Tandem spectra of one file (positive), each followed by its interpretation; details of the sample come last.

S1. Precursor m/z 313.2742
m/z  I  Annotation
95.0857  31  C7H11+
97.1013  10  C7H13+
103.0755  5  C5H11O2+
109.1013  22  C8H13+
111.1170  3  C8H15+
123.1170  10  C9H15+ (loss of C10H22O3)
137.1326  4  C10H17+ (loss of C9H20O3)
239.2372  6  C16H31O+ (loss of C3H6O2)
257.2473  20  C16H33O2+ (loss of C3H4O)
313.2739  100  C19H37O3+ (precursor)
Which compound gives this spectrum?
Likely the lipid MG 16:0 (C19H38O4, [M+H-H2O]+). RT = 63.1 min

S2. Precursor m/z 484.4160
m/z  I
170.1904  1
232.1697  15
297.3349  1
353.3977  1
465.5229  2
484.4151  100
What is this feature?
By mass alone: 170.1904 C11H24N+. Ranked ion formulas (unconfirmed): C32H54NO2+ 0.39. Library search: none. RT = 63.1 min

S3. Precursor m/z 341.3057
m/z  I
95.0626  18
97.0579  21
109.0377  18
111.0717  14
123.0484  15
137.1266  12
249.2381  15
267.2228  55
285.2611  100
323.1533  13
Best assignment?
Best ion formula, uncertain: C21H41O3+. A better scan would help confirm this. Some main peaks are unassigned, so the spectrum may be mixed. RT = 63.1 min

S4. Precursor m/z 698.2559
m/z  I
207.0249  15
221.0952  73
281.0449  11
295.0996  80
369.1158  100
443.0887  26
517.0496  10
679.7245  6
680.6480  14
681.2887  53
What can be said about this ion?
Likely siloxane background ion. A better scan would help confirm this. RT = 63.2 min

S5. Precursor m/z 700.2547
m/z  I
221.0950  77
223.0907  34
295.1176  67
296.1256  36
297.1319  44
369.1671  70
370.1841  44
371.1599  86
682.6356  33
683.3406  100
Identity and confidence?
Likely siloxane background ion. A better scan would help confirm this. RT = 63.2 min

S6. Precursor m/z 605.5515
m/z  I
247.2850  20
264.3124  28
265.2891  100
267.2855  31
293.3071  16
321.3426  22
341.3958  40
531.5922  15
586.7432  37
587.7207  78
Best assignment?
Best ion formula, uncertain: C39H73O4+. RT = 63.2 min

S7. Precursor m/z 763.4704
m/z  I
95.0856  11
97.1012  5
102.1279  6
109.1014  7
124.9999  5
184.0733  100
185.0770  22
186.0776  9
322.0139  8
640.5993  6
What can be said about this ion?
By mass alone: 109.1014 C8H13+, 102.1279 C6H16N+, 97.1012 C7H13+, 95.0856 C7H11+. Formula: undetermined. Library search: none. RT = 63.2 min

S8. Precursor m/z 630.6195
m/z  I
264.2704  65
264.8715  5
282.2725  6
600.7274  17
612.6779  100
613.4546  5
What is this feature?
Best ion formula, uncertain: C42H80NO2+. Some main peaks are unassigned, so the spectrum may be mixed. RT = 63.4 min

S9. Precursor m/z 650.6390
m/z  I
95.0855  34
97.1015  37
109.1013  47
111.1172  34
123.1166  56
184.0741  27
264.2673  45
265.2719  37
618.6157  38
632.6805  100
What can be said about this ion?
Neutral losses: CH4O to 618.6157. By mass alone: 123.1166 C9H15+, 111.1172 C8H15+, 109.1013 C8H13+, 97.1015 C7H13+, 95.0855 C7H11+. Formula: undetermined. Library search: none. RT = 63.5 min

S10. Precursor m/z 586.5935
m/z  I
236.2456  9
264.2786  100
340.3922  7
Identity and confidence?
Best ion formula, uncertain: C40H76NO+. A better scan would help confirm this. RT = 63.7 min

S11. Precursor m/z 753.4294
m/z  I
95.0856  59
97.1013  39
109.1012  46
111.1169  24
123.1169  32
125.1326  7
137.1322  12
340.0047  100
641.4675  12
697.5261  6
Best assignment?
By mass alone: 137.1322 C10H17+, 125.1326 C9H17+, 123.1169 C9H15+, 111.1169 C8H15+, 109.1012 C8H13+, 97.1013 C7H13+, 95.0856 C7H11+. Formula: undetermined. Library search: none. RT = 63.8 min

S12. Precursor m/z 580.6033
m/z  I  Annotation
95.0857  100  C7H11+
97.1013  54  C7H13+
109.1012  82  C8H13+
123.1169  48  C9H15+
225.2211  36  C15H29O+
267.2681  41  C18H35O+
313.3217  96
314.3242  36
323.3306  41  C22H43O+
562.5858  71
Best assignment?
Ion C38H78NO2+, likely [M+H]+ of C38H77NO2; structure open. A better scan would help confirm this. RT = 64.1 min

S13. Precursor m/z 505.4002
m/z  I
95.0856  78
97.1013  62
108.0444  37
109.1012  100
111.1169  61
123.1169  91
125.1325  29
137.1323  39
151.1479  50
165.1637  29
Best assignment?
Ranked ion formulas (unconfirmed): C30H53N2O4+ 0.55. If right, neutral C30H52N2O4, [M+H]+. Under C30H53N2O4+: fragment formulas: 165.1637 C12H21+, 151.1479 C11H19+, 137.1323 C10H17+, 125.1325 C9H17+, 123.1169 C9H15+, 111.1169 C8H15+, 109.1012 C8H13+, 108.0444 C6H6NO+, 97.1013 C7H13+, 95.0856 C7H11+. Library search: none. RT = 64.3 min

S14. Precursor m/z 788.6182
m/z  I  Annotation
184.0885  100
603.6404  18  C42H83O+ (loss of C2H4NO7P)
769.8927  6
770.8685  14
Which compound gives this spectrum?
Ion C44H87NO8P+, likely [M+H]+ of C44H86NO8P; structure open. RT = 64.4 min

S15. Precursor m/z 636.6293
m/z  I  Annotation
95.0857  28  C7H11+
97.1014  25  C7H13+
109.1013  26  C8H13+
264.2671  22  C18H34N+
268.2629  20  C17H34NO+
281.2473  100  C18H33O2+
324.3624  42  C22H46N+
337.3101  43  C22H41O2+
352.3925  54  C24H50N+
618.6089  52
Best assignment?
Likely the lipid Cer 41:1;O2 (C41H81NO3, [M+H]+). RT = 64.4 min

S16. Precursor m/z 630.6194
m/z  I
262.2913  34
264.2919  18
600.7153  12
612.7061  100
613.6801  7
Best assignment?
Composition C42H80NO2+; not identified further. A better scan would help confirm this. Some main peaks are unassigned, so the spectrum may be mixed. RT = 64.5 min

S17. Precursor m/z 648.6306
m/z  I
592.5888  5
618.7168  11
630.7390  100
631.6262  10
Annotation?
Best ion formula, uncertain: C42H82NO3+. A better scan would help confirm this. Some main peaks are unassigned, so the spectrum may be mixed. RT = 64.5 min

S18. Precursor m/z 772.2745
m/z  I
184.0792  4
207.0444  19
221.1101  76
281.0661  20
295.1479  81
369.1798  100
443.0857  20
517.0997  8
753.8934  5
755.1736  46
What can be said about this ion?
Likely siloxane background ion. A better scan would help confirm this. RT = 64.7 min

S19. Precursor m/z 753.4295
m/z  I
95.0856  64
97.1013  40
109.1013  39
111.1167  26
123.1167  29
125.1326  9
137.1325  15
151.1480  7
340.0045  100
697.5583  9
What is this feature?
By mass alone: 151.1480 C11H19+, 137.1325 C10H17+, 125.1326 C9H17+, 123.1167 C9H15+, 111.1167 C8H15+, 109.1013 C8H13+, 97.1013 C7H13+, 95.0856 C7H11+. Formula: undetermined. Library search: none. RT = 64.8 min

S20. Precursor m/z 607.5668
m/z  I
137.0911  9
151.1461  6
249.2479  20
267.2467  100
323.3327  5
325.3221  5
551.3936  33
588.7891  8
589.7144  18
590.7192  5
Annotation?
Composition C39H75O4+; not identified further. A better scan would help confirm this. RT = 64.8 min

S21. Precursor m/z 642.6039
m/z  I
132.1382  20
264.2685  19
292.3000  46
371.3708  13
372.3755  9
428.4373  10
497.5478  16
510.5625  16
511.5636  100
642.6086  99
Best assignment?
Best ion formula, uncertain: C39H80NO5+. RT = 64.8 min

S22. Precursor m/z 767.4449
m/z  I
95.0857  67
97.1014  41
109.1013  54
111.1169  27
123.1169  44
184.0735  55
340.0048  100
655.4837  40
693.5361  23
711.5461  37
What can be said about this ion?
By mass alone: 123.1169 C9H15+, 111.1169 C8H15+, 109.1013 C8H13+, 97.1014 C7H13+, 95.0857 C7H11+. Formula: undetermined. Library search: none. RT = 64.8 min

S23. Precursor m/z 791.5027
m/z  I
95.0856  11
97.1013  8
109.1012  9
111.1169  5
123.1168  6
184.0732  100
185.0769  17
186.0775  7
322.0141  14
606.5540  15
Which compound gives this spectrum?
By mass alone: 123.1168 C9H15+, 109.1012 C8H13+, 97.1013 C7H13+, 95.0856 C7H11+. Formula: undetermined. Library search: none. RT = 64.9 min

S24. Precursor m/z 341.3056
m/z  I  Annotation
95.0857  13  C7H11+
97.1013  7  C7H13+
109.1013  9  C8H13+
111.1169  4  C8H15+
123.1169  5  C9H15+
137.1323  2  C10H17+
267.2686  3  C18H35O+ (loss of C3H6O2)
285.2789  10  C18H37O2+ (loss of C3H4O)
324.9864  2
341.3050  100  C21H41O3+ (precursor)
Identity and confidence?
Likely the lipid MG 18:0 (C21H42O4, [M+H-H2O]+). RT = 65.0 min

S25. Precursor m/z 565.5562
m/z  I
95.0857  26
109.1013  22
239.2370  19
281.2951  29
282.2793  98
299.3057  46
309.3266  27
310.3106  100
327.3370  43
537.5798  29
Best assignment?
By mass alone: 109.1013 C8H13+, 95.0857 C7H11+. Formula: undetermined. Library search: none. RT = 65.0 min

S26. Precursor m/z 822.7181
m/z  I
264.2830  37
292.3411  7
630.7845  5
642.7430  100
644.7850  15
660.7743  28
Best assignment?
Composition C50H96NO7+; not identified further. A better scan would help confirm this. Some main peaks are unassigned, so the spectrum may be mixed. RT = 65.1 min

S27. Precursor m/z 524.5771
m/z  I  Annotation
268.3334  9
296.3586  10
300.3710  9
370.4058  100  C24H52NO+ (loss of C11H22)
505.7053  16
506.7203  65
What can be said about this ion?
Best ion formula, uncertain: C35H74NO+. RT = 65.2 min

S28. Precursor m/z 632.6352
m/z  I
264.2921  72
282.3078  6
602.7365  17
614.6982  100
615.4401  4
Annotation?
Composition C42H82NO2+; not identified further. A better scan would help confirm this. Some main peaks are unassigned, so the spectrum may be mixed. RT = 65.2 min

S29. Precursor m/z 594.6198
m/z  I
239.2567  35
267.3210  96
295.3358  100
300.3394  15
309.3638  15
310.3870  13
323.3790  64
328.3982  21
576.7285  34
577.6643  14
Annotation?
Best ion formula, uncertain: C39H80NO2+. Some main peaks are unassigned, so the spectrum may be mixed. RT = 65.3 min

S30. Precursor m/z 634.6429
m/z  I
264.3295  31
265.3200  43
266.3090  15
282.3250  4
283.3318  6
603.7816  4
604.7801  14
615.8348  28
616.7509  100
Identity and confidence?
Likely inorganic or metal-containing ion. A better scan would help confirm this. RT = 65.3 min

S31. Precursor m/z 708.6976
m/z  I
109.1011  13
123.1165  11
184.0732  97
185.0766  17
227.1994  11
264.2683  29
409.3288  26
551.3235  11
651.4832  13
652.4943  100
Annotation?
By mass alone: 123.1165 C9H15+, 109.1011 C8H13+. Formula: undetermined. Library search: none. RT = 65.3 min

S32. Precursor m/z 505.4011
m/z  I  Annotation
95.0857  56  C7H11+
97.1012  53  C7H13+
99.0805  24  C6H11O+
109.1012  100  C8H13+
111.1170  52  C8H15+
123.1168  94  C9H15+
125.1323  23  C9H17+
137.1324  47  C10H17+
151.1481  59  C11H19+
165.1636  29  C12H21+
Identity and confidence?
Best ion formula, uncertain: C30H53N2O4+. A better scan would help confirm this. RT = 65.5 min

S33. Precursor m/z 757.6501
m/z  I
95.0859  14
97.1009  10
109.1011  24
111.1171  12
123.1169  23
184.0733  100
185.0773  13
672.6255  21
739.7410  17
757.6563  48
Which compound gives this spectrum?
By mass alone: 123.1169 C9H15+, 111.1171 C8H15+, 109.1011 C8H13+, 97.1009 C7H13+, 95.0859 C7H11+. Formula: undetermined. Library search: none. RT = 65.6 min

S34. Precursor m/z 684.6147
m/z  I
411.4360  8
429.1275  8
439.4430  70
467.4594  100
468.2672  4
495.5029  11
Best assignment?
Composition C41H82NO6+; not identified further. A better scan would help confirm this. Some main peaks are unassigned, so the spectrum may be mixed. RT = 65.6 min

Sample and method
Organism or sample type: Homo sapiens
MS platform: LTQ Orbitrap Velos
Study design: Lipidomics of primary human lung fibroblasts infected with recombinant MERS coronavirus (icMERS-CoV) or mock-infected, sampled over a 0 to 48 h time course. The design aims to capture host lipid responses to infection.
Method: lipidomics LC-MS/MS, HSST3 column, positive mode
Time: 12 h
Material: primary lung fibroblasts
Treatment: mock infection (control)
Data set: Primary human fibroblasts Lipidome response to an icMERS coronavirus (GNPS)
